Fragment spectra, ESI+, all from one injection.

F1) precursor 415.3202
**large (>40%)** 253.195 [C19H25+] / 271.205 [C19H27O+]
**medium (10-40%)** 107.087 / 109.100 [C8H13+] / 121.101 [C9H13+] / 133.101 [C10H13+] / 145.100 [C11H13+] / 147.116 [C11H15+] / 149.098 / 157.101 [C12H13+] / 159.115 / 173.131 / 175.111 [C12H15O+] / 197.132 [C15H17+] / 254.200 / 255.208 / 272.207 / 273.216
**small (<10%)** 125.095 [C8H13O+] / 135.115 / 143.086 [C11H11+] / 171.118 / 186.136 / 211.147 [C16H19+] / 225.163 [C17H21+] / 283.243 / 313.206 / 415.324 [C27H43O3+ precursor]
What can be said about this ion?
Likely diosgenin, CC1CCC2(OC1)OC1CC3C4CC=C5CC(O)CCC5(C)C4CCC3(C)C1C2C or a close isomer (C27H42O3, [M+H]+). It comes off at 497 s.
Candidates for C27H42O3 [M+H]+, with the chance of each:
diosgenin, CC1CCC2(OC1)OC1CC3C4CC=C5CC(O)CCC5(C)C4CCC3(C)C1C2C: 43%
CC1CCC2(OC1)OC1CC3C4CC(O)C5CC=CCC5(C)C4CCC3(C)C1C2C: 7%
Pseudodiosgenin, CC1=C(CCC(C)CO)OC2CC3C4CC=C5CC(O)CCC5(C)C4CCC3(C)C12: 4%
something else: 46%

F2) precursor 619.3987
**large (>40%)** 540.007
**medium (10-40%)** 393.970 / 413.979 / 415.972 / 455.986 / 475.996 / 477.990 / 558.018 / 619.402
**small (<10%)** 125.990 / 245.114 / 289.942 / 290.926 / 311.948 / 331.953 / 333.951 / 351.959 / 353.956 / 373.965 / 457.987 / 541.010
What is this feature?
Tentative composition C39H55O6+. The call may need more than this one scan. Some main peaks are unassigned, so the spectrum may be mixed. It comes off at 449 s.

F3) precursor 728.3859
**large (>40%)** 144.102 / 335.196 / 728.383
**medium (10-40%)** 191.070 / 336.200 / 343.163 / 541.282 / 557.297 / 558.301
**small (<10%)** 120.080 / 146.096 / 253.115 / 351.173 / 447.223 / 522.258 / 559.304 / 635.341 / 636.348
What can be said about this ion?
Low-mass fragments fit 146.096 C10H12N+, 144.102 C7H14NO2+, 120.080 C8H10N+. It comes off at 315 s.

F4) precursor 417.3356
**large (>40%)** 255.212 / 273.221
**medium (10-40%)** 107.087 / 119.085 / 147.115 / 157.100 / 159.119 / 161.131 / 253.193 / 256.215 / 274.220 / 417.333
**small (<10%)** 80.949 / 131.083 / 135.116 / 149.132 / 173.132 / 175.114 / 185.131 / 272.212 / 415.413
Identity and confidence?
Low-mass fragments fit 173.132 C13H17+, 149.132 C11H17+, 135.116 C10H15+, 119.085 C9H11+. It comes off at 504 s.

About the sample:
Sample origin: Homo sapiens
MS platform: maXis
Preparation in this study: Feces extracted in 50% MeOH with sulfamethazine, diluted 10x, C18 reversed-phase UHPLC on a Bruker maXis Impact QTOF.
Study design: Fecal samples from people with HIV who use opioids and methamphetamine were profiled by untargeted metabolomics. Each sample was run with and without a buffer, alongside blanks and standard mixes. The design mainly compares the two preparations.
Method: C18 RP-UHPLC, Bruker maXis Impact
Material: feces
Treatment: with buffer
Clinical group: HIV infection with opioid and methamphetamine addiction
Extract: 50% methanol
Data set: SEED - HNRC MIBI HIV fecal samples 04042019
Tags: CMI, SEED, HIV, fecal, Human
MassIVE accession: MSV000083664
